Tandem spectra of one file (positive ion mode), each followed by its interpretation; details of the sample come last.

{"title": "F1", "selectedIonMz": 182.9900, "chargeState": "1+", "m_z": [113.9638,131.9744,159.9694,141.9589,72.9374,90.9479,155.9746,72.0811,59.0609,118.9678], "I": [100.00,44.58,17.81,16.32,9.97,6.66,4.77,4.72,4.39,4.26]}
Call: Reads as inorganic or metal-containing ion. It comes off at 345 s.

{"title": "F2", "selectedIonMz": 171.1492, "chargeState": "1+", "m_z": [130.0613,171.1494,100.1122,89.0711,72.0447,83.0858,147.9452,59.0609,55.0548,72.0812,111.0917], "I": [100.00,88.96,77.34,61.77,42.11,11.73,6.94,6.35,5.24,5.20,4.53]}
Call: Likely formula C9H18N2O ([M+H]+, ion C9H19N2O+). It comes off at 341 s.
Peaks: 55.0548 C4H7+; 59.0609 C2H7N2+; 72.0447 C3H6NO+ (loss of C6H13N); 72.0812 C4H10N+ (loss of C5H9NO); 83.0858 C6H11+ (loss of C3H8N2O); 89.0711 C3H9N2O+ (loss of C6H10); 100.1122 C6H14N+ (loss of C3H5NO); 111.0917 C6H11N2+ (loss of C3H8O); 171.1494 C9H19N2O+ precursor

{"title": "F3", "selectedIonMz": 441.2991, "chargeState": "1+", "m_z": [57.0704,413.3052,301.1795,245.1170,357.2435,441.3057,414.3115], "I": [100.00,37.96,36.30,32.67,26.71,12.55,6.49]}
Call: Tentative composition C28H41O4+. It comes off at 342 s.
Peaks: 57.0704 C4H9+; 245.1170 C15H17O3+; 301.1795 C19H25O3+; 357.2435 C23H33O3+ (loss of C5H8O); 413.3052 C27H41O3+ (loss of CO); 441.3057 C28H41O4+ precursor

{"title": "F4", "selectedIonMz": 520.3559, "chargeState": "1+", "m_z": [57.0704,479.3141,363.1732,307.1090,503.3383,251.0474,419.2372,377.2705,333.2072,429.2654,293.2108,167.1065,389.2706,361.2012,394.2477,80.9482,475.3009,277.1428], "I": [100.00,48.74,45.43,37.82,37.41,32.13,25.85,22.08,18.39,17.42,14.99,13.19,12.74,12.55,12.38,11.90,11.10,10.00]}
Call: Tentative composition C30H51NO4P+. A better scan would help confirm this. It comes off at 337 s.
Peaks: 57.0704 C4H9+; 251.0474 C12H12O4P+; 307.1090 C16H20O4P+; 363.1732 C20H28O4P+; 419.2372 C24H36O4P+; 479.3141 C27H46NO4P+•

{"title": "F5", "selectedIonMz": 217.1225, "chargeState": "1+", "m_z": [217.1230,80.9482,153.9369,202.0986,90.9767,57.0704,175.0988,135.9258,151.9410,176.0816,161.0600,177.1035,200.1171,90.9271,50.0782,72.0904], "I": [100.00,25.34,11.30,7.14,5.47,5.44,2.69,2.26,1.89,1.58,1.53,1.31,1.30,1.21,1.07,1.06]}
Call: Tentative composition C14H17O2+. It comes off at 341 s.

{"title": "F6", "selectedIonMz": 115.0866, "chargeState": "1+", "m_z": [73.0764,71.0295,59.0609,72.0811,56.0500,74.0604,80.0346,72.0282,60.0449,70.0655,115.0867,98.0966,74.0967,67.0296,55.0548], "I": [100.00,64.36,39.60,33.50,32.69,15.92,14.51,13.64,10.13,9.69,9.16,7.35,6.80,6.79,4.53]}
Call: Likely formula C5H10N2O ([M+H]+, ion C5H11N2O+). It comes off at 345 s.
Candidates for C5H10N2O [M+H]+, with the chance of each: 0.06 N-(1-aminopropylidene)acetamide, CCC(N)=NC(C)=O; 0.05 N-ethanimidoyl-N-methylacetamide, CC(=N)N(C)C(C)=O; 0.89 something else
Peaks: 55.0548 C4H7+ (loss of CH4N2O); 56.0500 C3H6N+ (loss of C2H5NO); 59.0609 C2H7N2+ (loss of C3H4O); 60.0449 C2H6NO+ (loss of C3H5N); 67.0296 C3H3N2+ (loss of C2H8O); 70.0655 C4H8N+ (loss of CH3NO); 72.0811 C4H10N+ (loss of HNCO); 73.0764 C3H9N2+ (loss of C2H2O); 74.0604 C3H8NO+ (loss of C2H3N); 115.0867 C5H11N2O+ precursor

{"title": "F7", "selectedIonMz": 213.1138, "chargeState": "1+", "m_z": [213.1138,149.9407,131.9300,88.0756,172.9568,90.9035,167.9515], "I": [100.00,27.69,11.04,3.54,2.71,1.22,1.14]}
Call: Reads as inorganic or metal-containing ion. It comes off at 343 s.

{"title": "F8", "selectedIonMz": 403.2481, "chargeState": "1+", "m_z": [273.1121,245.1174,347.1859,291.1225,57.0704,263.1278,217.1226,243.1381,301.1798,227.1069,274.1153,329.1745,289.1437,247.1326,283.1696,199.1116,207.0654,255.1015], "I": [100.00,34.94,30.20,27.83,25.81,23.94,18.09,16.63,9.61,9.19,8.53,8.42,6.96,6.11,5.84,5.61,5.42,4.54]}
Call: Likely formula C24H34O5 ([M+H]+, ion C24H35O5+). It comes off at 338 s.
Peaks: 57.0704 C4H9+; 199.1116 C14H15O+; 207.0654 C11H11O4+; 217.1226 C14H17O2+; 227.1069 C15H15O2+; 243.1381 C16H19O2+; 245.1174 C15H17O3+; 247.1326 C15H19O3+; 263.1278 C15H19O4+; 273.1121 C16H17O4+; 283.1696 C19H23O2+; 289.1437 C17H21O4+; 291.1225 C16H19O5+; 301.1798 C19H25O3+; 329.1745 C20H25O4+ (loss of C4H10O); 347.1859 C20H27O5+ (loss of C4H8)

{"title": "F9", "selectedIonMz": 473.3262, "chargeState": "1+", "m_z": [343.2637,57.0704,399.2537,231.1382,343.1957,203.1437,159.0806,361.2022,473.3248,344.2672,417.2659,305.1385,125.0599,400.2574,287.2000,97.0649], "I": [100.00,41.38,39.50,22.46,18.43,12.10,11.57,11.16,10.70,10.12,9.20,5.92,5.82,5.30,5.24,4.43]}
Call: Tentative composition C29H45O5+. It comes off at 346 s.
Peaks: 57.0704 C4H9+; 97.0649 C6H9O+; 125.0599 C7H9O2+; 159.0806 C11H11O+; 203.1437 C14H19O+; 231.1382 C15H19O2+; 287.2000 C19H27O2+; 305.1385 C17H21O5+; 343.2637 C23H35O2+; 361.2022 C21H29O5+; 399.2537 C25H35O4+ (loss of C4H10O); 417.2659 C25H37O5+ (loss of C4H8); 473.3248 C29H45O5+ precursor

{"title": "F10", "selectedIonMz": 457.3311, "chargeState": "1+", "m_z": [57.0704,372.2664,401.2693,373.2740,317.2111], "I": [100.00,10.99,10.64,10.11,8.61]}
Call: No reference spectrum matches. Candidate ion formulas, none certain: C29H45O4+ (score 0.88, explains 90%). Under C29H45O4+: peaks explained: 401.2693 C25H37O4+, 373.2740 C24H37O3+, 317.2111 C20H29O3+, 57.0704 C4H9+. Precursor loses C4H8 to 401.2693. It comes off at 336 s.

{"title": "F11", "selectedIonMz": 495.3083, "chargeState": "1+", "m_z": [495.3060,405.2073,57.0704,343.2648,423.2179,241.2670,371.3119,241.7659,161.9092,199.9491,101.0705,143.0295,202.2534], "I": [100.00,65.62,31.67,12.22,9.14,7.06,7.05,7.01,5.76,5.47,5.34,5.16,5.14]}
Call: Tentative composition C29H44NaO5+. Another ion of the same compound would help confirm this. It comes off at 347 s.

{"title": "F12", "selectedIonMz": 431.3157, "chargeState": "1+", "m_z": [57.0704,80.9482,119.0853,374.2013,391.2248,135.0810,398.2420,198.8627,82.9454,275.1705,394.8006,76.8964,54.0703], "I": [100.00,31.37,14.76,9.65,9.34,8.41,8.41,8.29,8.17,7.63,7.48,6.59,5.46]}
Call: Tentative composition C27H43O4+. It comes off at 336 s.
Peaks: 57.0704 C4H9+; 119.0853 C9H11+; 135.0810 C9H11O+

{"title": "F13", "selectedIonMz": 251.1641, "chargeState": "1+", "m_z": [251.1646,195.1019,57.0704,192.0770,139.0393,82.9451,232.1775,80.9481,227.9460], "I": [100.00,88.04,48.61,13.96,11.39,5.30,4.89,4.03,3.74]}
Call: Tentative composition C15H23O3+. This spectrum alone may not be enough to confirm it. It comes off at 337 s.
Peaks: 57.0704 C4H9+; 139.0393 C7H7O3+; 195.1019 C11H15O3+ (loss of C4H8); 251.1646 C15H23O3+ precursor

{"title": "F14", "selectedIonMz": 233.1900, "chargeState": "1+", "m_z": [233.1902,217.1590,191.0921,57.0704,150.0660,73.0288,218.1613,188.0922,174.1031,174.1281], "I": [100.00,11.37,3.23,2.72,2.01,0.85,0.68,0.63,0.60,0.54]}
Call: Tentative composition C16H25O+. It comes off at 341 s.
Peaks: 57.0704 C4H9+; 217.1590 C15H21O+ (loss of CH4); 233.1902 C16H25O+ precursor

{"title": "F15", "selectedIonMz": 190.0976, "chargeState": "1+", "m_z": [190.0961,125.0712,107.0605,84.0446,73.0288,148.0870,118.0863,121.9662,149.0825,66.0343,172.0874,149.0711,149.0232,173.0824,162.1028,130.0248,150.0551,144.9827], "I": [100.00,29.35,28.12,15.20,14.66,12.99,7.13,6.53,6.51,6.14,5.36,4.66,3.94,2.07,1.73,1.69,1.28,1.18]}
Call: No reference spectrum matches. Candidate ion formulas, none certain: C10H12N3O+ (score 0.91, explains 55%). Top candidate: [M+H]+ of C10H11N3O. Under C10H12N3O+: fragment formulas: 172.0874 C10H10N3+, 162.1028 C9H12N3+, 149.0711 C8H9N2O+, 148.0870 C8H10N3+, 125.0712 C6H9N2O+, 107.0605 C6H7N2+, 84.0446 C4H6NO+, 66.0343 C4H4N+. Precursor loses H2O to 172.0874, C2H2O to 148.0870. It comes off at 343 s.

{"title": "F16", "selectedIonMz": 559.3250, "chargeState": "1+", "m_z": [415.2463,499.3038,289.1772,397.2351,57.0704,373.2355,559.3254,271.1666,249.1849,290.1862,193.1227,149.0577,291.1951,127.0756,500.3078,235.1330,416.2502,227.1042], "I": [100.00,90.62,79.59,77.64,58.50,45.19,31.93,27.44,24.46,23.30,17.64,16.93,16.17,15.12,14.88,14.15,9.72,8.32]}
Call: Likely formula C30H48O8 ([M+Na]+, ion C30H48NaO8+). It comes off at 340 s.
Peaks: 57.0704 C4H9+; 127.0756 C7H11O2+; 149.0577 C7H10NaO2+; 193.1227 C12H17O2+; 227.1042 C13H16NaO2+; 235.1330 C14H19O3+; 249.1849 C16H25O2+; 271.1666 C16H24NaO2+; 289.1772 C16H26NaO3+; 373.2355 C21H34NaO4+; 397.2351 C23H34NaO4+; 499.3038 C28H44NaO6+ (loss of C2H4O2); 559.3254 C30H48NaO8+ precursor

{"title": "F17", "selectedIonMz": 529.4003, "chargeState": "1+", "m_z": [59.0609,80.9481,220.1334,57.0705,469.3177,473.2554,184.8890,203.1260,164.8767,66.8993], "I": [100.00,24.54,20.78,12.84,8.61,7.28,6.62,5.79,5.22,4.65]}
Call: Tentative composition C32H53N2O4+. It comes off at 345 s.
Candidates for C32H53N2O4 [M]+, with the chance of each: 0.11 Rocuronium, C=CC[N+]1(C2CC3C4CCC5CC(O)C(N6CCOCC6)CC5(C)C4CCC3(C)C2OC(C)=O)CCCC1; 0.89 something else
Peaks: 57.0705 C4H9+; 59.0609 C2H7N2+; 220.1334 C13H18NO2+

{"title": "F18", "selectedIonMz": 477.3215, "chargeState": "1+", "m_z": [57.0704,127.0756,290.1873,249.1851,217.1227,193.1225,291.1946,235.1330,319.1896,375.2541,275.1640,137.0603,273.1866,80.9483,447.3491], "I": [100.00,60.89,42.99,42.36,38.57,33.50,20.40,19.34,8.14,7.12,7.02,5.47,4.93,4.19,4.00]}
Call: Tentative composition C28H45O6+. It comes off at 340 s.
Peaks: 57.0704 C4H9+; 127.0756 C7H11O2+; 137.0603 C8H9O2+; 193.1225 C12H17O2+; 217.1227 C14H17O2+; 235.1330 C14H19O3+; 249.1851 C16H25O2+; 273.1866 C18H25O2+; 275.1640 C17H23O3+; 290.1873 C18H26O3+•; 291.1946 C18H27O3+; 319.1896 C19H27O4+; 375.2541 C23H35O4+

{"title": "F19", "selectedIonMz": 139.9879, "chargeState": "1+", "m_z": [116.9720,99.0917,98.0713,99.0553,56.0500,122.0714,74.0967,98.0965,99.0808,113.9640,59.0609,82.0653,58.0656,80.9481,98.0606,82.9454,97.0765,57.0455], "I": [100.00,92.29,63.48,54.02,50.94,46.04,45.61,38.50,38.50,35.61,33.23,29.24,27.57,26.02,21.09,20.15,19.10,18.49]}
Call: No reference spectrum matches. No formula scored well. It comes off at 346 s.

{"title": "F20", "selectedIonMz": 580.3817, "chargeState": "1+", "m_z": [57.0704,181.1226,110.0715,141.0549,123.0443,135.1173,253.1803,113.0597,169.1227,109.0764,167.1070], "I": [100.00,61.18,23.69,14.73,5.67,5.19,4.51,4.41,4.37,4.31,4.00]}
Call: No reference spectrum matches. No formula scored well. By mass alone: 141.0549 C7H9O3+, 135.1173 C10H15+, 57.0704 C4H9+. It comes off at 344 s.

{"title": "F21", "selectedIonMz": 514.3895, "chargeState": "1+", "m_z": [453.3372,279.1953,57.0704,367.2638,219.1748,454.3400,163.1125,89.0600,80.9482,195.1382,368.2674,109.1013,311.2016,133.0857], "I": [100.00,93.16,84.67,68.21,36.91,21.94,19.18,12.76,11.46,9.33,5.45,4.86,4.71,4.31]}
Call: Tentative composition C32H52NO4+. It comes off at 342 s.
Peaks: 57.0704 C4H9+; 109.1013 C8H13+; 163.1125 C11H15O+; 195.1382 C12H19O2+; 219.1748 C15H23O+; 279.1953 C17H27O3+; 311.2016 C21H27O2+; 367.2638 C25H35O2+; 453.3372 C30H45O3+ (loss of C2H7NO)

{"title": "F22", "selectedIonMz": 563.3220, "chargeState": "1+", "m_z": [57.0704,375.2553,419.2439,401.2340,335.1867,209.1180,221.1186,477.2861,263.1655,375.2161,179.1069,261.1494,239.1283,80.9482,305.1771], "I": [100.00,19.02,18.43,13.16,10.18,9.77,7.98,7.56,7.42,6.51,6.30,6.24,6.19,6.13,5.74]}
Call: Tentative composition C31H47O9+. It comes off at 342 s.
Peaks: 57.0704 C4H9+; 179.1069 C11H15O2+; 209.1180 C12H17O3+; 221.1186 C13H17O3+; 239.1283 C13H19O4+; 261.1494 C16H21O3+; 263.1655 C16H23O3+; 335.1867 C19H27O5+; 375.2161 C22H31O5+; 375.2553 C23H35O4+; 401.2340 C24H33O5+; 419.2439 C24H35O6+; 477.2861 C27H41O7+ (loss of C4H6O2)

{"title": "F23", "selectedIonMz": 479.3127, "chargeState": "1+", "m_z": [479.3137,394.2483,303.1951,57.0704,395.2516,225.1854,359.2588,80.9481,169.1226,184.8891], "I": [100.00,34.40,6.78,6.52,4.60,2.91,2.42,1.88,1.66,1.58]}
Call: Tentative composition C29H44NaO4+. Likely class: Steroids and steroid derivatives. A better scan would help confirm this. It comes off at 337 s.
Peaks: 57.0704 C4H9+; 169.1226 C10H17O2+; 225.1854 C14H25O2+; 359.2588 C23H35O3+; 394.2483 C24H35NaO3+•; 479.3137 C29H44NaO4+ precursor

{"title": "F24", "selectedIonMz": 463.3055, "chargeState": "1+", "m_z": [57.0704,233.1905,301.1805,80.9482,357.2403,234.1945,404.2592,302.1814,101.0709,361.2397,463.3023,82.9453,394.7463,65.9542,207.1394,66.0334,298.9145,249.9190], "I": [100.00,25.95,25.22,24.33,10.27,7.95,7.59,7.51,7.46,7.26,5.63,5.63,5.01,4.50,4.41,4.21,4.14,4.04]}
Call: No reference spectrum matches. No formula scored well. By mass alone: 101.0709 C4H9N2O+, 57.0704 C4H9+. It comes off at 340 s.

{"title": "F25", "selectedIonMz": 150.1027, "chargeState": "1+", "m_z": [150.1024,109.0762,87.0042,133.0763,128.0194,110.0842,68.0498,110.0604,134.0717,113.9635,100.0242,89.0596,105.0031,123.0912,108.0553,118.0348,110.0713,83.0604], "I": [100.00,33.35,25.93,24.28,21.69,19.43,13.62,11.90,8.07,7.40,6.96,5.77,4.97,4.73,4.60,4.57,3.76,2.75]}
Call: The ion is C8H12N3+. A better scan would help confirm this. It comes off at 344 s.
Peaks: 68.0498 C4H6N+ (loss of C4H6N2); 83.0604 C4H7N2+ (loss of C4H5N); 108.0553 C5H6N3+ (loss of C3H6); 109.0762 C6H9N2+ (loss of C2H3N); 110.0713 C5H8N3+ (loss of C3H4); 123.0912 C7H11N2+ (loss of HCN); 133.0763 C8H9N2+ (loss of NH3); 134.0717 C7H8N3+ (loss of CH4); 150.1024 C8H12N3+ precursor

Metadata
Source given for the study: environmental samples
MS platform: Q Exactive
Preparation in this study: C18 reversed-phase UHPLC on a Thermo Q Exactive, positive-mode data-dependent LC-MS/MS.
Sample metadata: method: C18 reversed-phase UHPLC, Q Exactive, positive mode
Project: EMP 500 Metabolomics
MassIVE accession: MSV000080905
